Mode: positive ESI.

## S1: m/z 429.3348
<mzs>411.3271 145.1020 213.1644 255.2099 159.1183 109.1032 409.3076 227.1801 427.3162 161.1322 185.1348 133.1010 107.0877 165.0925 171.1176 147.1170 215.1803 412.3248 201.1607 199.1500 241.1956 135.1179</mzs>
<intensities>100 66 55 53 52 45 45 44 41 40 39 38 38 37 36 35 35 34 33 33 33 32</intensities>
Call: [M+H-2H2O]+ of C28H48O5; a weak lead is CC(CCCC(C)C1CCC2C3C(O)CC4CC(O)CCC4(C)C3CC(O)C12C)CC(=O)O or something close to it. Confidence 0.51. RT 6.6 min.
Peak formulas, by exact mass: 133.1010: C10H13+; 135.1179: C10H15+; 145.1020: C11H13+; 147.1170: C11H15+; 159.1183: C12H15+; 161.1322: C12H17+; 165.0925: C10H13O2+; 171.1176: C13H15+; 185.1348: C14H17+; 199.1500: C15H19+; 213.1644: C16H21+; 215.1803: C16H23+; 227.1801: C17H23+; 241.1956: C18H25+ loss of C10H20O3; 255.2099: C19H27+ loss of C9H18O3; 411.3271: C28H43O2+ loss of H2O

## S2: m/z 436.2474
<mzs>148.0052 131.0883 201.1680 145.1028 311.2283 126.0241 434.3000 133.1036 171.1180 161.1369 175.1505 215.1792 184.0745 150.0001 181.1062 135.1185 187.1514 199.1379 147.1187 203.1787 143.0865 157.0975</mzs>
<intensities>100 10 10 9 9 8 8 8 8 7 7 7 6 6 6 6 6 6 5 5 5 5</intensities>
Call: Tentatively the lipid FA 20:3 amide of taurine (C22H39NO4S, [M+Na]+). Confidence 0.67. RT 6.3 min.
Peak formulas, by exact mass: 131.0883: C7H15S+; 133.1036: C7H17S+; 135.1185: C10H15+; 143.0865: C11H11+; 145.1028: C11H13+; 147.1187: C11H15+; 161.1369: C9H21S+; 171.1180: C13H15+; 181.1062: C11H17S+; 187.1514: C11H23S+; 201.1680: C12H25S+

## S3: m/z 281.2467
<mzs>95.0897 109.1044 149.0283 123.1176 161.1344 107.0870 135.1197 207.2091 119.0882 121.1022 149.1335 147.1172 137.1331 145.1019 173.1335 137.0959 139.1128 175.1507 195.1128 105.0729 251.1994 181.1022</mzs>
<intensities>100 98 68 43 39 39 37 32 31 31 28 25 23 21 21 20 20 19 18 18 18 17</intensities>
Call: Ion formula C18H33O2+; adduct and structure open. Much of the strong signal is not assigned to this ion. RT 6.5 min.

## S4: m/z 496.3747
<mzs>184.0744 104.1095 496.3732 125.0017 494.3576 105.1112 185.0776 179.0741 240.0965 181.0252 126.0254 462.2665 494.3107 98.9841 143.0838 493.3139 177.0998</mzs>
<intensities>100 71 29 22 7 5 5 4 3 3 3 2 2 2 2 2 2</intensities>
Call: Likely the lipid LPC O-17:0 (C25H54NO6P, [M+H]+). Confidence 0.73. RT 6.2 min.
Peak formulas, by exact mass: 125.0017: C2H6O4P+; 184.0744: C5H15NO4P+; 496.3732: precursor

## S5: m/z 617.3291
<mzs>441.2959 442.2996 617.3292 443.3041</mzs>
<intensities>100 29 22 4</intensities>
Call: Ion formula probably C27H54O13P+. This ion alone may not settle the call. Confidence 0.67. RT 6.1 min.
Peak formulas, by exact mass: 441.2959: C21H46O7P+ loss of C6H8O6; 617.3292: precursor

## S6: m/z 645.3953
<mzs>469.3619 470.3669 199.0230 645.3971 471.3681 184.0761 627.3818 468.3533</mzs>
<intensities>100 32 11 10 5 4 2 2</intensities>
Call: Tentative formulas, best first: C32H57N2O11+, score 0.11. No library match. RT 6.7 min.

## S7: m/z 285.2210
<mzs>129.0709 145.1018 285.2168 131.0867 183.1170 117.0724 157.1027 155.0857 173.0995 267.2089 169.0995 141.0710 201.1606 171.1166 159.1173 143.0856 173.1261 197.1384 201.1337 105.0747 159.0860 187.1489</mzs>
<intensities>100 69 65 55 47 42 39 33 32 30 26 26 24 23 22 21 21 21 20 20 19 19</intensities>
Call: Tentative formulas, best first: C20H29O+, score 0.88. Assuming C20H29O+: peaks explained: 187.1489 C14H19+, 183.1170 C14H15+, 171.1166 C13H15+, 159.1173 C12H15+, 157.1027 C12H13+, 155.0857 C12H11+, 145.1018 C11H13+, 143.0856 C11H11+, 141.0710 C11H9+, 131.0867 C10H11+, 129.0709 C10H9+. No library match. RT 6.9 min.

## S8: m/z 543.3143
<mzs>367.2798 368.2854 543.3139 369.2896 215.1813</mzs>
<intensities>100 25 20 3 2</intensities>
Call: Ion formula probably C25H49N2NaO7P+. This ion alone may not settle the call. RT 6.0 min.

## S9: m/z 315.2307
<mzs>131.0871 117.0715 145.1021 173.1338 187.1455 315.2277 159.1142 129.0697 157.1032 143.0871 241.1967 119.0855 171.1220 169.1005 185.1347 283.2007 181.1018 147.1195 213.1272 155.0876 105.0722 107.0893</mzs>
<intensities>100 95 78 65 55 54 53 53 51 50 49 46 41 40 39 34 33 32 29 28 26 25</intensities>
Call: Tentative formulas, best first: C21H31O2+, score 0.69. Assuming C21H31O2+: fragments: 241.1967 C18H25+, 213.1272 C15H17O+, 185.1347 C14H17+, 173.1338 C13H17+, 169.1005 C13H13+, 157.1032 C12H13+, 155.0876 C12H11+, 145.1021 C11H13+, 143.0871 C11H11+, 131.0871 C10H11+, 129.0697 C10H9+, 119.0855 C9H11+, 117.0715 C9H9+. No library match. RT 6.5 min.

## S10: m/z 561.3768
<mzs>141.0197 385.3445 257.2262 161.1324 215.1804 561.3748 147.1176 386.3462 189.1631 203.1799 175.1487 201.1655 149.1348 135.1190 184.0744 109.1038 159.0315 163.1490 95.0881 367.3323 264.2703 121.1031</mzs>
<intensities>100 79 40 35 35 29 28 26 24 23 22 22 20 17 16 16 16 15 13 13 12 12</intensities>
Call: Ion formula probably C33H53O7+. Confidence 0.53. RT 6.0 min.
Peak formulas, by exact mass: 121.1031: C9H13+; 141.0197: C6H5O4+; 147.1176: C11H15+; 161.1324: C12H17+; 163.1490: C12H19+; 175.1487: C13H19+; 189.1631: C14H21+; 201.1655: C15H21+; 203.1799: C15H23+; 215.1804: C16H23+; 257.2262: C19H29+; 385.3445: C27H45O+ loss of C6H8O6; 561.3748: precursor

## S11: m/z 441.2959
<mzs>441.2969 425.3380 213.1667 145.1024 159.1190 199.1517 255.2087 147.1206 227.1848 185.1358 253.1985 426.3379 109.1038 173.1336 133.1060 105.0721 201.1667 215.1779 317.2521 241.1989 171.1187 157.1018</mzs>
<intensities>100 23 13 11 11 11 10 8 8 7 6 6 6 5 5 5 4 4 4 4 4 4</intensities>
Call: By mass alone: 173.1336 C13H17+, 157.1018 C12H13+, 145.1024 C11H13+. No formula scored well. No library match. RT 6.8 min.

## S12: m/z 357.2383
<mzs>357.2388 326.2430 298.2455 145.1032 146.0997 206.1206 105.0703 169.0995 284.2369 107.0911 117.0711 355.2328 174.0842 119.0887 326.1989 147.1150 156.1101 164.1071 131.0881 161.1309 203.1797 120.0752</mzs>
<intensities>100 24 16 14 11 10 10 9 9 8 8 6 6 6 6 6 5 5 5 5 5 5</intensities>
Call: Mass differences fit CH5N to 326.1989. By mass alone: 117.0711 C9H9+, 105.0703 C8H9+. No formula scored well. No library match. RT 6.8 min.

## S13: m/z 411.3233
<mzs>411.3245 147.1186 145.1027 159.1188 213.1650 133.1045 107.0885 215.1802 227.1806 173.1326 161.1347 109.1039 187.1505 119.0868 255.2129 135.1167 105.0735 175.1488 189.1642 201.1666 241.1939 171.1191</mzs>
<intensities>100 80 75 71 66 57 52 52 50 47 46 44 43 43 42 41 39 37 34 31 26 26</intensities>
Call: Ion formula probably C28H43O2+. Confidence 0.78. RT 6.5 min.
Peak formulas, by exact mass: 119.0868: C9H11+; 135.1167: C10H15+; 145.1027: C11H13+; 147.1186: C11H15+; 159.1188: C12H15+; 171.1191: C13H15+; 173.1326: C13H17+; 175.1488: C13H19+; 187.1505: C14H19+; 189.1642: C14H21+; 213.1650: C16H21+ loss of C12H22O2; 215.1802: C16H23+ loss of C12H20O2; 227.1806: C17H23+ loss of C11H20O2; 241.1939: C18H25+ loss of C10H18O2; 255.2129: C19H27+ loss of C9H16O2; 411.3245: precursor

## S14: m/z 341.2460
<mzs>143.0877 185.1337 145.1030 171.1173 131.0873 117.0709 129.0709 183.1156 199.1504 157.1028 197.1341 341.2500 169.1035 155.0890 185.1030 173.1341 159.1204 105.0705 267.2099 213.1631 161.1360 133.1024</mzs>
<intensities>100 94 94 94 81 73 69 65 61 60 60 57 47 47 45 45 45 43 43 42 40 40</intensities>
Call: Ion formula C23H33O2+; adduct and structure open. A better scan would help confirm this. Confidence 0.94. RT 6.9 min.
Peak formulas, by exact mass: 105.0705: C8H9+; 117.0709: C9H9+; 129.0709: C10H9+; 131.0873: C10H11+; 133.1024: C10H13+; 145.1030: C11H13+ loss of C12H20O2; 157.1028: C12H13+ loss of C11H20O2; 171.1173: C13H15+ loss of C10H18O2; 173.1341: C13H17+ loss of C10H16O2; 185.1337: C14H17+ loss of C9H16O2; 197.1341: C15H17+ loss of C8H16O2; 199.1504: C15H19+ loss of C8H14O2; 213.1631: C16H21+ loss of C7H12O2; 267.2099: C20H27+ loss of C3H6O2; 341.2500: precursor

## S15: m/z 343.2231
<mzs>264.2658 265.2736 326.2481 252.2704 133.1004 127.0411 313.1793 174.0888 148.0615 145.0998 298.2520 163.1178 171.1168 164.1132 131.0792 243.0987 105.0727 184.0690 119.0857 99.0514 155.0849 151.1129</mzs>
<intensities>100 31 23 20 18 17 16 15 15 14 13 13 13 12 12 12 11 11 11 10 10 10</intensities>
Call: Ion formula probably C20H32NaO3+. A better scan would help confirm this. Much of the strong signal is not assigned to this ion. RT 6.2 min.

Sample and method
Source given for the study: animalia
Instrument: maXis
Preparation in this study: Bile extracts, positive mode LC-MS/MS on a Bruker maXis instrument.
Material: bile
Method: positive mode LC-MS/MS, maXis
Data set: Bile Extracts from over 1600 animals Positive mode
